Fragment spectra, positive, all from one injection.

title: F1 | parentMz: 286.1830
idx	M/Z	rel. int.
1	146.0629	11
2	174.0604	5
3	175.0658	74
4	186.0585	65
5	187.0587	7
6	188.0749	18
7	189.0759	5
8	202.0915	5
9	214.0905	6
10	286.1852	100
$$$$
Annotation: Reads as calcium adduct ion (CaC15H29NNa+). Confidence 0.79. Retention 424 s.

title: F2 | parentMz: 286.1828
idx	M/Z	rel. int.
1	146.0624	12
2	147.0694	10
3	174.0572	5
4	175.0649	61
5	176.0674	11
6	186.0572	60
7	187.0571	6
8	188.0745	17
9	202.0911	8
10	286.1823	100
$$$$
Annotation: Likely formula C18H23NO2 ([M+H]+, ion C18H24NO2+). Some main peaks are unassigned, so the spectrum may be mixed. Retention 426 s.

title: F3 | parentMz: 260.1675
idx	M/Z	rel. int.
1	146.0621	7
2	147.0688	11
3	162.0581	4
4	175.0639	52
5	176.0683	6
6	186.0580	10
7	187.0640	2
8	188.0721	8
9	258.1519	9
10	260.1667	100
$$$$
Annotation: [M+H]+ of C16H21NO2; best candidate, uncertain: 2-heptyl-3-hydroxy-4(1H)-Quinolone, CCCCCCCc1nc2ccccc2c(O)c1O. Confidence 0.53. Retention 427 s.
Assigned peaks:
188.0721 C11H10NO2+ (loss of C5H12)
260.1667 precursor
Structure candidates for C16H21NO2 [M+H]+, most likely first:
2-heptyl-3-hydroxy-4(1H)-Quinolone, CCCCCCCc1nc2ccccc2c(O)c1O (0.53)
other (0.47)

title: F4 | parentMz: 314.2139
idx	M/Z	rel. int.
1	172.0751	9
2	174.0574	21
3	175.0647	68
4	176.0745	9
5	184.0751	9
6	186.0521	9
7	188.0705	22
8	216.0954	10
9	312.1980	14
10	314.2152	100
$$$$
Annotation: Likely formula C20H27NO2 ([M+H]+, ion C20H28NO2+). Class: Quinolines and derivatives. Confidence 0.78. Retention 427 s.
Assigned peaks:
172.0751 C11H10NO+
184.0751 C12H10NO+
188.0705 C11H10NO2+
Structure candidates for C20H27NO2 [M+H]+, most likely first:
1-methoxy-3-methyl-2-[(E)-non-2-enyl]quinolin-4-one, CCCCCCC=CCc1c(C)c(=O)c2ccccc2n1OC (0.18)
1-hydroxy-2-[(Z)-undec-4-enyl]quinolin-4-one, CCCCCCC=CCCCc1cc(=O)c2ccccc2n1O (0.15)
2-((Z)-undec-4'-enyl)-4-hydroxyquinoline N-oxide, CCCCCCC=CCCCc1cc(O)c2ccccc2[n+]1[O-] (0.04)
other (0.63)

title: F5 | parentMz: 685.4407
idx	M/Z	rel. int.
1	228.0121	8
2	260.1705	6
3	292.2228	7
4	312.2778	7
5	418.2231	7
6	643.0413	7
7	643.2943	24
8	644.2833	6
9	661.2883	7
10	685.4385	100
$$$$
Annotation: Best ion formula, uncertain: C42H63NaO4P+. Another ion of the same compound would help confirm this. Retention 427 s.

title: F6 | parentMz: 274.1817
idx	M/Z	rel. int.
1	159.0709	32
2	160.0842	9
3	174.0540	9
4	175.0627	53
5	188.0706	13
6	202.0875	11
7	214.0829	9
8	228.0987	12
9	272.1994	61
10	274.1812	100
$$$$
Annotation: Reads as calcium adduct ion (CaC14H29NNa+). Confidence 0.69. Retention 427 s.

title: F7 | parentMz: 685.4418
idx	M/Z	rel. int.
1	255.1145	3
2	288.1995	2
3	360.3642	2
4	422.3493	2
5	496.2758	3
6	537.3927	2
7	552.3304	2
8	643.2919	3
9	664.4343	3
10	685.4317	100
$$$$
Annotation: Best ion formula, uncertain: C42H63NaO4P+. Another ion of the same compound would help confirm this. Retention 429 s.

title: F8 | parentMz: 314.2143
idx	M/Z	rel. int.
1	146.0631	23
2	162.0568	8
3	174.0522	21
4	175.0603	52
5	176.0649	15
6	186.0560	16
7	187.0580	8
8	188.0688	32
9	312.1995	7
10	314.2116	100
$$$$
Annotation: Likely formula C20H27NO2 ([M+H]+, ion C20H28NO2+). Retention 429 s.

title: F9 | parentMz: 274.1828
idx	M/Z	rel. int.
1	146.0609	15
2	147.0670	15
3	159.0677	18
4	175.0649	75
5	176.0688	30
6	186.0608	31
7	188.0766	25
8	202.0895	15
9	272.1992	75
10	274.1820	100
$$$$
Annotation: Best ion formula, uncertain: C17H24NO2+. This scan alone may not settle the call. Some main peaks are unassigned, so the spectrum may be mixed. Retention 429 s.

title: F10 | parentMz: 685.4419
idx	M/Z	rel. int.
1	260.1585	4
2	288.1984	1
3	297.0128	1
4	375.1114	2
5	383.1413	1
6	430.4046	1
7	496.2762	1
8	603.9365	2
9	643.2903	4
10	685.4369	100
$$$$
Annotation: Best ion formula, uncertain: C42H63NaO4P+. Another ion of the same compound would help confirm this. Confidence 0.56. Retention 431 s.

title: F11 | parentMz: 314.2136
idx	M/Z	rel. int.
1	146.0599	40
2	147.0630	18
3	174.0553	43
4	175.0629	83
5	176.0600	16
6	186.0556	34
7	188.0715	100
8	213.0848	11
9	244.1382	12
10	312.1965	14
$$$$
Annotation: Reads as metal adduct ion. Confidence 0.77. Retention 431 s.

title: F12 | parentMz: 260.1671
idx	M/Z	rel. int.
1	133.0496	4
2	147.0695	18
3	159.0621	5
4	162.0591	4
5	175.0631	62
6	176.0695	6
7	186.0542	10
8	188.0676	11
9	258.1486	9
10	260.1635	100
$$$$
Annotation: Likely formula C16H21NO2 ([M+H]+, ion C16H22NO2+). This scan alone may not settle the call. Confidence 0.73. Retention 433 s.
Assigned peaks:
176.0695 C10H10NO2+ (loss of C6H12)
260.1635 precursor
Structure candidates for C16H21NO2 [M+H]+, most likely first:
2-heptyl-3-hydroxy-4(1H)-Quinolone, CCCCCCCc1nc2ccccc2c(O)c1O (0.18)
other (0.82)

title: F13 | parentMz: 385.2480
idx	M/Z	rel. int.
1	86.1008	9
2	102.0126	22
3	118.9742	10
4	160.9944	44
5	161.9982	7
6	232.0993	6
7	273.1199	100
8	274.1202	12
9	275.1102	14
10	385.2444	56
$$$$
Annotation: Likely formula C19H36N4S2 ([M+H]+, ion C19H37N4S2+). Confidence 0.70. Retention 433 s.
Assigned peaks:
118.9742 C2H3N2S2+
273.1199 C11H21N4S2+
385.2444 precursor
Structure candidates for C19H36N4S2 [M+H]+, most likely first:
6-(dioctylamino)-1H-1,3,5-triazine-2,4-dithione, CCCCCCCCN(CCCCCCCC)c1nc(=S)[nH]c(=S)[nH]1 (0.10)
6-[bis(2-ethylhexyl)amino]-1H-1,3,5-triazine-2,4-dithione, CCCCC(CC)CN(CC(CC)CCCC)c1nc(=S)[nH]c(=S)[nH]1 (0.06)
other (0.84)

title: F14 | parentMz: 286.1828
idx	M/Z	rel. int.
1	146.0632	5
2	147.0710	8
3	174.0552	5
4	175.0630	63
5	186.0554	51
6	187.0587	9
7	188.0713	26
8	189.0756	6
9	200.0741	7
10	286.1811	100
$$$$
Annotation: Reads as calcium adduct ion (CaC15H29NNa+). Confidence 0.79. Retention 435 s.

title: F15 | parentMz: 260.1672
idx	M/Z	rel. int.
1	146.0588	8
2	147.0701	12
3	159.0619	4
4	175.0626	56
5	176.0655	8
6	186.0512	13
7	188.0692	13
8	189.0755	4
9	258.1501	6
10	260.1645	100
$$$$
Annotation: Likely formula C16H21NO2 ([M+H]+, ion C16H22NO2+). Confidence 0.77. Retention 435 s.
Assigned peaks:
146.0588 C9H8NO+
188.0692 C11H10NO2+ (loss of C5H12)
260.1645 precursor
Structure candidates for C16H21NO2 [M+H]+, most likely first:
2-heptyl-3-hydroxy-4(1H)-Quinolone, CCCCCCCc1nc2ccccc2c(O)c1O (0.38)
other (0.62)

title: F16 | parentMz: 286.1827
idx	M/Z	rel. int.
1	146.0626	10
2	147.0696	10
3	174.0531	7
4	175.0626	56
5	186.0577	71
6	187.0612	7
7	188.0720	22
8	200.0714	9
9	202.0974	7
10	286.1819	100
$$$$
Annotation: Reads as calcium adduct ion (CaC15H29NNa+). Confidence 0.79. Retention 439 s.

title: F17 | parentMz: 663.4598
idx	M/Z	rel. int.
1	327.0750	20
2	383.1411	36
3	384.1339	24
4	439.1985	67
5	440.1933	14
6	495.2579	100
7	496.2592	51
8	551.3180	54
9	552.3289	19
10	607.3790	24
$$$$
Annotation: Best ion formula, uncertain: C42H64O4P+. This scan alone may not settle the call. Some main peaks are unassigned, so the spectrum may be mixed. Retention 443 s.

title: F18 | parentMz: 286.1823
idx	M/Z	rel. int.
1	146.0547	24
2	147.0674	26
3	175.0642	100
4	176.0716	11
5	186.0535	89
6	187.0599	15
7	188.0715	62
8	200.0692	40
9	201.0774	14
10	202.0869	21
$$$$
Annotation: Reads as calcium adduct ion (CaC15H29NNa+). Confidence 0.79. Retention 445 s.

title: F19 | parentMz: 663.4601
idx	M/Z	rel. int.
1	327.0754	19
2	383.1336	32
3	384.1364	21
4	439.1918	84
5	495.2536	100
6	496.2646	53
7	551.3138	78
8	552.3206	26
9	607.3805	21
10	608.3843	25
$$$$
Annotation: Best ion formula, uncertain: C42H64O4P+. This scan alone may not settle the call. Some main peaks are unassigned, so the spectrum may be mixed. Retention 445 s.

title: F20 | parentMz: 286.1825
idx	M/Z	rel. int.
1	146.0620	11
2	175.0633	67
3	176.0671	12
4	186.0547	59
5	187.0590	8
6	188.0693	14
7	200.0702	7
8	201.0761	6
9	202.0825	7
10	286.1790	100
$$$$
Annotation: Reads as calcium adduct ion (CaC15H29NNa+). Confidence 0.79. Retention 447 s.

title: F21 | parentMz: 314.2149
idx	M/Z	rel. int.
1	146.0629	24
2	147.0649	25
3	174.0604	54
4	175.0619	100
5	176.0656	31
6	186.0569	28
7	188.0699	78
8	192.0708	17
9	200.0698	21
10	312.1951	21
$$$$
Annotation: Best ion formula, uncertain: C20H28NO2+. Retention 448 s.

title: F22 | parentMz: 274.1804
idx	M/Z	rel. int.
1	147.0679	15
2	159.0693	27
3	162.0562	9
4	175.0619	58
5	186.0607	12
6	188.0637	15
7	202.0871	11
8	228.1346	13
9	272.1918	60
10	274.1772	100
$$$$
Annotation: Best ion formula, uncertain: C17H24NO2+. Retention 448 s.

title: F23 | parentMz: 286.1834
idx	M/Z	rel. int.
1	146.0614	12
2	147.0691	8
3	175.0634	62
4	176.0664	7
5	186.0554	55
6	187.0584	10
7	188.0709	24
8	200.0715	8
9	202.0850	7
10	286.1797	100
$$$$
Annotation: Reads as calcium adduct ion (CaC15H29NNa+). Confidence 0.79. Retention 449 s.

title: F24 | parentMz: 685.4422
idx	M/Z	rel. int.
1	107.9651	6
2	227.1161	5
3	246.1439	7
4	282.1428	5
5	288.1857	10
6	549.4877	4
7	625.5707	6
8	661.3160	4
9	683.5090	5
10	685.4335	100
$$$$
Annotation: Best ion formula, uncertain: C42H63NaO4P+. Another ion of the same compound would help confirm this. Retention 449 s.

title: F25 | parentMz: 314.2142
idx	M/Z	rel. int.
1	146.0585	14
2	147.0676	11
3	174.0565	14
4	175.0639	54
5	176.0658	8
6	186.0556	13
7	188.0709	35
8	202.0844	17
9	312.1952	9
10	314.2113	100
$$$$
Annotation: Reads as metal adduct ion. Confidence 0.77. Retention 450 s.

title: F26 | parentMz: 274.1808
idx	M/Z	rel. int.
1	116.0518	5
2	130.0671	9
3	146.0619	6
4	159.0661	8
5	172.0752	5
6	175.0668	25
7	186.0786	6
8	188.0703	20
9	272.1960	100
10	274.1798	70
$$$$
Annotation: Best ion formula, uncertain: C17H24NO2+. This scan alone may not settle the call. Some main peaks are unassigned, so the spectrum may be mixed. Retention 450 s.

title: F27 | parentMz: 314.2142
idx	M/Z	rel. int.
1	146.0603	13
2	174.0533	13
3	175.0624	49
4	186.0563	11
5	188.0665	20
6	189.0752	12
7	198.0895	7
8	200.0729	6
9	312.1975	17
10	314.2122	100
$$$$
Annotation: Reads as metal adduct ion. Confidence 0.77. Retention 451 s.

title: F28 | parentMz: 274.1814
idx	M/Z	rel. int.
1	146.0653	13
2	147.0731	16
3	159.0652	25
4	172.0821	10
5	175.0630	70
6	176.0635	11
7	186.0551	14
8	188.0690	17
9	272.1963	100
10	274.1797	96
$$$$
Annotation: Reads as calcium adduct ion (CaC14H29NNa+). Confidence 0.69. Retention 452 s.

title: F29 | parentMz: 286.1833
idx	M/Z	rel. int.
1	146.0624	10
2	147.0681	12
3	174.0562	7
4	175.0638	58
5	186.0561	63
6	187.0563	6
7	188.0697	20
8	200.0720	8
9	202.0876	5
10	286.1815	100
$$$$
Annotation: Reads as calcium adduct ion (CaC15H29NNa+). Confidence 0.79. Retention 458 s.

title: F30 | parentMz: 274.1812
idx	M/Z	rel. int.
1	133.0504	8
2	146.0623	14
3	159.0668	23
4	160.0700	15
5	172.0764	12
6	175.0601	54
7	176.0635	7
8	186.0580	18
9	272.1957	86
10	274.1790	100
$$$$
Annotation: Best ion formula, uncertain: C17H24NO2+. This scan alone may not settle the call. Some main peaks are unassigned, so the spectrum may be mixed. Retention 458 s.

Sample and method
Species: Pseudomonas aeruginosa
MS platform: microTOF LC
Genotype: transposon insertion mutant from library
Extract: ethyl acetate/methanol
Strain: PA14
Data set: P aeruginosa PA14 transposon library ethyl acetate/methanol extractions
Keywords: proteomics
